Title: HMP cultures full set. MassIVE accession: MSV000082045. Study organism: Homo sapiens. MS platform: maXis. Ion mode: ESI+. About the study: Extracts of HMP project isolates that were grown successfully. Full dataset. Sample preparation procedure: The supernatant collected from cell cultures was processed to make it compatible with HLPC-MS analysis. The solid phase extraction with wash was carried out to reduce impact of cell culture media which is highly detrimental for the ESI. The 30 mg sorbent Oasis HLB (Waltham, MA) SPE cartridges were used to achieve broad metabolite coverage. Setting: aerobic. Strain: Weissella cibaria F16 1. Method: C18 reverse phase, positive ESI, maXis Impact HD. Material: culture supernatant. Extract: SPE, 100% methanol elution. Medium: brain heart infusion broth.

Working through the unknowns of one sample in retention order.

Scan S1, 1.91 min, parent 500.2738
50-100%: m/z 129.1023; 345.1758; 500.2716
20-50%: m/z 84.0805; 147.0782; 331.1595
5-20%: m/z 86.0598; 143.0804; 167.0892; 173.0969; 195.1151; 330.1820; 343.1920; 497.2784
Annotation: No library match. No formula scored well. By mass alone: 86.0598 C4H8NO+, 84.0805 C5H10N+. Often a marker: 84.0805 (lysine or pipecolate immonium); isomers are possible.

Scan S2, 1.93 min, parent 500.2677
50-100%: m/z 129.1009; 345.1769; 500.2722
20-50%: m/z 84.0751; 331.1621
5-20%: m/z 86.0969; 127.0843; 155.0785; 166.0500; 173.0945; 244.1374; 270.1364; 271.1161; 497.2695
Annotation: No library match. No formula scored well. By mass alone: 86.0969 C5H12N+. Often a marker: 86.0969 (leucine or isoleucine immonium); isomers are possible.

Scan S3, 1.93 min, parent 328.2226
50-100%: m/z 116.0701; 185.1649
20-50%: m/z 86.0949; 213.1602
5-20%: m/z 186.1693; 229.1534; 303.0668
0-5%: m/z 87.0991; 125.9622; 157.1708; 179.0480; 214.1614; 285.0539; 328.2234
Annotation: Tentatively Ile-Val-Pro, CCC(C)C(N)C(=O)NC(C(=O)N1CCCC1C(=O)O)C(C)C or a related isomer (C16H29N3O4, [M+H]+). Likely class: Carboxylic acids and derivatives.
Peak formulas, by exact mass: m/z 328.2234 C16H30N3O4+ precursor; m/z 229.1534 C11H21N2O3+; m/z 213.1602 C11H21N2O2+; m/z 185.1649 C10H21N2O+; m/z 179.0480 C13H7O+; m/z 116.0701 C5H10NO2+
Candidates for C16H29N3O4 [M+H]+, with the chance of each: Val-Leu-Pro, CC(C)CC(NC(=O)C(N)C(C)C)C(=O)N1CCCC1C(=O)O (0.29); Val-Ile-Pro, CCC(C)C(NC(=O)C(N)C(C)C)C(=O)N1CCCC1C(=O)O (0.14); Ile-Val-Pro, CCC(C)C(N)C(=O)NC(C(=O)N1CCCC1C(=O)O)C(C)C (0.06); Leu-Val-Pro, CC(C)CC(N)C(=O)NC(C(=O)N1CCCC1C(=O)O)C(C)C (0.05); something else (0.46)

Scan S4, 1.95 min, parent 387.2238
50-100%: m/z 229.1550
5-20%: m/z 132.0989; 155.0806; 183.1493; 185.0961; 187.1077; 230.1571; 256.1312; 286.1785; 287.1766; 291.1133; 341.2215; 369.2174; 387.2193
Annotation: Ion C17H31N4O6+, likely [M+H]+ of C17H30N4O6; structure open.
Peak formulas, by exact mass: m/z 387.2193 C17H31N4O6+ precursor; m/z 229.1550 C11H21N2O3+; m/z 187.1077 C8H15N2O3+; m/z 185.0961 C13H13O+; m/z 183.1493 C10H19N2O+; m/z 155.0806 C7H11N2O2+

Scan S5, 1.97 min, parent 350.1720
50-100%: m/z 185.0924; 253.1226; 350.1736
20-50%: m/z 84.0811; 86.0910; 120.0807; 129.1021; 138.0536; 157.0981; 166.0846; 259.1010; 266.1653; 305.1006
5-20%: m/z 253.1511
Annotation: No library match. No formula scored well. By mass alone: 84.0811 C5H10N+. Often a marker: 84.0811 (lysine or pipecolate immonium); isomers are possible.

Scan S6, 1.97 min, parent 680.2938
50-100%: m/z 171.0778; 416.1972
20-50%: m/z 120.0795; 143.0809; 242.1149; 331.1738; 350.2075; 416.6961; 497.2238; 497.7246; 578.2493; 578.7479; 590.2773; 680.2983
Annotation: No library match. No formula scored well.

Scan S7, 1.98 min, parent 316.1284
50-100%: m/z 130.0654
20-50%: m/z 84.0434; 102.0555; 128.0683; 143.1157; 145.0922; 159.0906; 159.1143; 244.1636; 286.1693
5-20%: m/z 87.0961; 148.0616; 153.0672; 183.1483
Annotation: Ion C16H18N3O4+, likely [M+H]+ of C16H17N3O4; structure open.

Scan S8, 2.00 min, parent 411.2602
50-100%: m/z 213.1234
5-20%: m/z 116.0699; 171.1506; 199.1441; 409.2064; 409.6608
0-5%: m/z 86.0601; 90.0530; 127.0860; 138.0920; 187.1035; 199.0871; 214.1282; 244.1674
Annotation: [M+H]+ of C20H34N4O5; probably CC(C)C(N)C(=O)NC(C(=O)N1CCCC1C(=O)N1CCCC1C(=O)O)C(C)C or a near isomer.
Peak formulas, by exact mass: m/z 213.1234 C10H17N2O3+; m/z 199.1441 C10H19N2O2+; m/z 138.0920 C8H12NO+; m/z 116.0699 C5H10NO2+; m/z 86.0601 C4H8NO+
Candidates for C20H34N4O5 [M+H]+, with the chance of each: CC(C)C(N)C(=O)NC(C(=O)N1CCCC1C(=O)N1CCCC1C(=O)O)C(C)C (0.73); something else (0.27)
